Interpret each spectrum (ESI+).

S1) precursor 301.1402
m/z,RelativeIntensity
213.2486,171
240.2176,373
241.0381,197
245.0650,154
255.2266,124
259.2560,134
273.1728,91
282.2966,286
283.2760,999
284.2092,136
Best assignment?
Tentative composition C16H22NaO4+. Some main peaks are unassigned, so the spectrum may be mixed. Observed at 569 s.

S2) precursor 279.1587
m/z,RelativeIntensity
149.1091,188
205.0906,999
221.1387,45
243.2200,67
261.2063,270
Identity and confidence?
Ion formula C16H23O4+; adduct and structure open. This scan alone may not settle the call. Some main peaks are unassigned, so the spectrum may be mixed. Observed at 652 s.

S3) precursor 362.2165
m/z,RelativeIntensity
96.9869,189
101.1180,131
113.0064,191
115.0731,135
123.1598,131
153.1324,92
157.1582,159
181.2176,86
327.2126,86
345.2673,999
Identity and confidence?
Ion formula C17H32NO7+; adduct and structure open. This scan alone may not settle the call. Some main peaks are unassigned, so the spectrum may be mixed. Observed at 679 s.

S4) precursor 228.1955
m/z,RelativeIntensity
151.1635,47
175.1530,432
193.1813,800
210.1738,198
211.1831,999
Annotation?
Ion formula C13H26NO2+; adduct and structure open. This scan alone may not settle the call. Some main peaks are unassigned, so the spectrum may be mixed. Observed at 635 s.

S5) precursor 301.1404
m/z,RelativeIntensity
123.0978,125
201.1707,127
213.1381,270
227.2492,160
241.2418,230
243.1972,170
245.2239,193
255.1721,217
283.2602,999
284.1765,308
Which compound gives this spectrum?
Tentative composition C16H22NaO4+. This scan alone may not settle the call. Some main peaks are unassigned, so the spectrum may be mixed. Observed at 606 s.

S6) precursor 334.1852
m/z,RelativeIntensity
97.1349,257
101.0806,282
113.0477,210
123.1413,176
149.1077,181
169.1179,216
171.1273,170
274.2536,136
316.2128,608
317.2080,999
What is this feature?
Low-mass fragments fit 149.1077 C9H13N2+. Observed at 570 s.

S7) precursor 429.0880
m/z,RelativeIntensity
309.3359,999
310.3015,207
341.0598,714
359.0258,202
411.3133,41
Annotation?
Likely siloxane background ion. This scan alone may not settle the call. Observed at 577 s.

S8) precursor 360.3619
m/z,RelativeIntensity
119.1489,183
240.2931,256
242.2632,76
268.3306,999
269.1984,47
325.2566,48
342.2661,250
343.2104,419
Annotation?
Tentative composition C25H46N+. This scan alone may not settle the call. Observed at 582 s.

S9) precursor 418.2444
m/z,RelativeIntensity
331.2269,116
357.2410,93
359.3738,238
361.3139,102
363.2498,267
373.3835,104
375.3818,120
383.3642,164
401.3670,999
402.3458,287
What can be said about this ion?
Tentative composition C20H36NO8+. This scan alone may not settle the call. Some main peaks are unassigned, so the spectrum may be mixed. Observed at 612 s.

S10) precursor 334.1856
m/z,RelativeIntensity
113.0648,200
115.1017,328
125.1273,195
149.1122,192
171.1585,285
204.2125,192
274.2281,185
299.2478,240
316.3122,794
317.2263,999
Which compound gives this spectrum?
Ion formula C15H28NO7+; adduct and structure open. This scan alone may not settle the call. Some main peaks are unassigned, so the spectrum may be mixed. Observed at 644 s.

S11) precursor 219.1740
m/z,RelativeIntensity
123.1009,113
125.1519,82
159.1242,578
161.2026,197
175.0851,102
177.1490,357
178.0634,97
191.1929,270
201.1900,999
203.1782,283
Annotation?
Tentative composition C15H23O+. This scan alone may not settle the call. Some main peaks are unassigned, so the spectrum may be mixed. Observed at 564 s.

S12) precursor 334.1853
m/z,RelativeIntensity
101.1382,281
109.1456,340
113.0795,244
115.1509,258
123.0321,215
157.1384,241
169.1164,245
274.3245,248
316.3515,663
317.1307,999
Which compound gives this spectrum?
Ion formula C15H28NO7+; adduct and structure open. This scan alone may not settle the call. Some main peaks are unassigned, so the spectrum may be mixed. Observed at 615 s.

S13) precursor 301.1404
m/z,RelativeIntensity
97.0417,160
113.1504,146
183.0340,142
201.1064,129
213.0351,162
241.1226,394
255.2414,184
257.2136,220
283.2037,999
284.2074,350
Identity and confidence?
Ion formula C16H22NaO4+; adduct and structure open. This ion alone may not settle the call. Some main peaks are unassigned, so the spectrum may be mixed. Observed at 654 s.

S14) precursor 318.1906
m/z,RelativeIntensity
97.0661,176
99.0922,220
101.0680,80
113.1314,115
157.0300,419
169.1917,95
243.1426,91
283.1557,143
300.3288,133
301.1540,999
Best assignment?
Ion formula C15H28NO6+; adduct and structure open. This scan alone may not settle the call. Observed at 683 s.

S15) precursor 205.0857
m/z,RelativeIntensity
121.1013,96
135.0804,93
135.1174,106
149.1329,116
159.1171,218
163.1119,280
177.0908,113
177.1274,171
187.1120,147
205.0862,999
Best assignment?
Tentative composition C12H13O3+. This scan alone may not settle the call. Observed at 617 s.

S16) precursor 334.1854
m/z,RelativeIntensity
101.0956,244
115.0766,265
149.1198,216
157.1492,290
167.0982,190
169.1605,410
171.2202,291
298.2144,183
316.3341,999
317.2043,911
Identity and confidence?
Tentative composition C15H28NO7+. This scan alone may not settle the call. Some main peaks are unassigned, so the spectrum may be mixed. Observed at 682 s.

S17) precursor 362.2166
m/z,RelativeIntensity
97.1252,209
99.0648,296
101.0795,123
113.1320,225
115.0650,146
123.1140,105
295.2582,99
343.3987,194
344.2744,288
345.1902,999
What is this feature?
Ion formula C17H32NO7+; adduct and structure open. This scan alone may not settle the call. Observed at 588 s.

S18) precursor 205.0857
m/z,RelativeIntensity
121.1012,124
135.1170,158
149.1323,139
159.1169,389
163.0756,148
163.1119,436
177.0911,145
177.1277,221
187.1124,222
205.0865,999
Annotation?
Tentative composition C12H13O3+. This scan alone may not settle the call. Observed at 668 s.

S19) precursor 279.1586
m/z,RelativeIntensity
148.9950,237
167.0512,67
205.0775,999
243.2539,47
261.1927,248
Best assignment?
Ion formula C16H23O4+; adduct and structure open. This scan alone may not settle the call. Some main peaks are unassigned, so the spectrum may be mixed. Observed at 678 s.

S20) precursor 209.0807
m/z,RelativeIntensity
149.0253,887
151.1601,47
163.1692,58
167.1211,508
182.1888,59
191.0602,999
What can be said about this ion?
Tentative composition C11H13O4+. This scan alone may not settle the call. Some main peaks are unassigned, so the spectrum may be mixed. Observed at 624 s.

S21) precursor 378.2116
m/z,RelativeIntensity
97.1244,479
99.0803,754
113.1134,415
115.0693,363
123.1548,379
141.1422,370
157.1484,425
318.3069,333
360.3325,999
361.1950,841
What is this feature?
Low-mass fragments fit 99.0803 C6H11O+. Observed at 678 s.

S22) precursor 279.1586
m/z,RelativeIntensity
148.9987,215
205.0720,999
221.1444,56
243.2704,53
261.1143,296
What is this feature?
Ion formula C16H23O4+; adduct and structure open. This scan alone may not settle the call. Some main peaks are unassigned, so the spectrum may be mixed. Observed at 613 s.

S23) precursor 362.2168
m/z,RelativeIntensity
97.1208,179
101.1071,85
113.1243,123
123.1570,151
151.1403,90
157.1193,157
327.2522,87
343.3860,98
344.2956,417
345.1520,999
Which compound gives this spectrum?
Ion formula C17H32NO7+; adduct and structure open. This scan alone may not settle the call. Some main peaks are unassigned, so the spectrum may be mixed. Observed at 653 s.

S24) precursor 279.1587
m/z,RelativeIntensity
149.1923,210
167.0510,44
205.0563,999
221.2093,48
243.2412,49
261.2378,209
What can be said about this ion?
Ion formula C16H23O4+; adduct and structure open. This scan alone may not settle the call. Some main peaks are unassigned, so the spectrum may be mixed. Observed at 592 s.

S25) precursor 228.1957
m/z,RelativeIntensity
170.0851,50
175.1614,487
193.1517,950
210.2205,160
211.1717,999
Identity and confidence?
Ion formula C13H26NO2+; adduct and structure open. This scan alone may not settle the call. Some main peaks are unassigned, so the spectrum may be mixed. Observed at 602 s.

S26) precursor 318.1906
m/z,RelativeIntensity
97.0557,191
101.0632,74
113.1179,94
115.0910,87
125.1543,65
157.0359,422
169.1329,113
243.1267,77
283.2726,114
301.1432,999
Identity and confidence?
Ion formula C15H28NO6+; adduct and structure open. This scan alone may not settle the call. Some main peaks are unassigned, so the spectrum may be mixed. Observed at 658 s.

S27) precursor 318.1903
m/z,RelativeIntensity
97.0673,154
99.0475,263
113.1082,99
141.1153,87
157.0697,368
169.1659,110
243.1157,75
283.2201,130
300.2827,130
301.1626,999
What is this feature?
Ion formula C15H28NO6+; adduct and structure open. This scan alone may not settle the call. Some main peaks are unassigned, so the spectrum may be mixed. Observed at 619 s.

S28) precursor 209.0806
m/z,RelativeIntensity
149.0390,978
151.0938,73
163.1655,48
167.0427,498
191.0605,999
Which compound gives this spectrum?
Tentative composition C11H13O4+. This scan alone may not settle the call. Some main peaks are unassigned, so the spectrum may be mixed. Observed at 649 s.

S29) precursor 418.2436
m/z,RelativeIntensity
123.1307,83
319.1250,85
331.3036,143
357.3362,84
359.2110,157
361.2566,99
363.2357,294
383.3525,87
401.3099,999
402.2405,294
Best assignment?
Tentative composition C20H36NO8+. This scan alone may not settle the call. Some main peaks are unassigned, so the spectrum may be mixed. Observed at 676 s.

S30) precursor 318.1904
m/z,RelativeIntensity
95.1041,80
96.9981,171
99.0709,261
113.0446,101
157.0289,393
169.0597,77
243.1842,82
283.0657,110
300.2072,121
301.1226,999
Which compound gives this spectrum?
Ion formula C15H28NO6+; adduct and structure open. This scan alone may not settle the call. Some main peaks are unassigned, so the spectrum may be mixed. Observed at 589 s.

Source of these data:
Organism or sample type: Homo sapiens
Mass spectrometer: LTQ Orbitrap Velos
Treatment: Ebola virus infection
Extract: chloroform/methanol lipid phase (MPLEx)
Method: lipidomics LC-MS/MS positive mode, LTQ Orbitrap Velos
Material: hepatocarcinoma cell line cells
Time: 72 h
Title: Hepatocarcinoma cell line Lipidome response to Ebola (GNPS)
